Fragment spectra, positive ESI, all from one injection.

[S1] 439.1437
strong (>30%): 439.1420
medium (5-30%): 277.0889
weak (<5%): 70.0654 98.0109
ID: Tentative composition C17H28N4NaO4S2+. This ion alone may not settle the call. RT = 0.4 min.
Assigned peaks: 439.1420 = C17H28N4NaO4S2+ precursor; 277.0889 = C15H17O3S+ (C2H11N4NaOS lost); 98.0109 = C3H2N2O2+•; 70.0654 = C4H8N+

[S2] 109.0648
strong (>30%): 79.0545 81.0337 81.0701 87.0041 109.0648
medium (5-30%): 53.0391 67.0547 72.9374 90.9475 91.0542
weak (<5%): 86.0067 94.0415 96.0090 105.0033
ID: C7H9O+; most likely C7H8O as [M+H]+. No structure assigned. RT = 0.6 min.
Assigned peaks: 109.0648 = C7H9O+ precursor; 91.0542 = C7H7+ (H2O lost); 81.0701 = C6H9+ (CO lost); 81.0337 = C5H5O+ (C2H4 lost); 79.0545 = C6H7+ (CH2O lost); 67.0547 = C5H7+ (C2H2O lost); 53.0391 = C4H5+ (C3H4O lost)
Candidates for C7H8O [M+H]+, with the chance of each: 0.06 2-Allylfuran, C=CCc1ccco1; 0.04 3-prop-2-enylfuran, C=CCc1ccoc1; 0.90 not listed

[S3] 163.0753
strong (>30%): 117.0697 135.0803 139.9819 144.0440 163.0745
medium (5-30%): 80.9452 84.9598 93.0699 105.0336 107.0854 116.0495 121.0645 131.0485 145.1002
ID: C10H11O2+; most likely C10H10O2 as [M+H]+. No structure assigned. RT = 0.7 min.
Assigned peaks: 163.0745 = C10H11O2+ precursor; 135.0803 = C9H11O+ (CO lost); 131.0485 = C9H7O+ (CH4O lost); 121.0645 = C8H9O+ (C2H2O lost); 117.0697 = C9H9+ (CH2O2 lost); 107.0854 = C8H11+ (C2O2 lost); 105.0336 = C7H5O+ (C3H6O lost); 93.0699 = C7H9+ (C3H2O2 lost)

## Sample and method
Sample origin: Homo sapiens
Instrument: Q Exactive
Preparation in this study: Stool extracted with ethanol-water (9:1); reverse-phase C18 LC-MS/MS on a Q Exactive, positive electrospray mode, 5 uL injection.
Sample metadata: method: C18 reverse phase, positive mode, Q Exactive; material: stool; extract: ethanol-water (9:1); time: visit 1; treatment: sleep restriction/sleep loss
Title: ONR Primary - Stool
Accession: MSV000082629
